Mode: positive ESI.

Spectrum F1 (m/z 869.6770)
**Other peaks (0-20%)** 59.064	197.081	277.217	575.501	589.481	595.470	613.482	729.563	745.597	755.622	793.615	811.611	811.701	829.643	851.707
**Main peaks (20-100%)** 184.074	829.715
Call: Ion formula probably C49H94N2O8P+. A better scan would help confirm this. Eluted at 8.5 min.

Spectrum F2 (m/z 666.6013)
**Other peaks (0-20%)** 252.269	262.254 [C18H32N+]	282.280 [C18H36NO+]	337.273	339.291 [C21H39O3+]	341.305 [C21H41O3+]	365.305 [C23H41O3+]	367.321 [C23H43O3+]	369.336	600.610	612.607	648.530	648.628	649.578 [C41H77O5+ (loss of NH3)]
**Main peaks (20-100%)** 264.269 [C18H34N+]	630.617	631.564 [C41H75O4+ (loss of H2O + NH3)]	666.602 [precursor]
Call: Composition C41H80NO5+; not identified further. Likely class: Glycerolipids. (p = 0.99). Eluted at 8.5 min.

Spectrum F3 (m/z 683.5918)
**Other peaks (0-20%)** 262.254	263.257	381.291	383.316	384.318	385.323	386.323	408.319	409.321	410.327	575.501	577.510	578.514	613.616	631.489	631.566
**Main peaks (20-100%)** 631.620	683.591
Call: Ion formula probably C40H79N2O6+. This ion alone may not settle the call. Eluted at 8.5 min.

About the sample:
Source: Rattus norvegicus
Preparation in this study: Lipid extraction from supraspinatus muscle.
Material: supraspinatus muscle
Setting: right shoulder
Health: rotator cuff tear
Time: 60 days after surgery
Project: Metabolomics Workbench ST000666 - GNPS - Rat Rotator Cuff Lipidomics
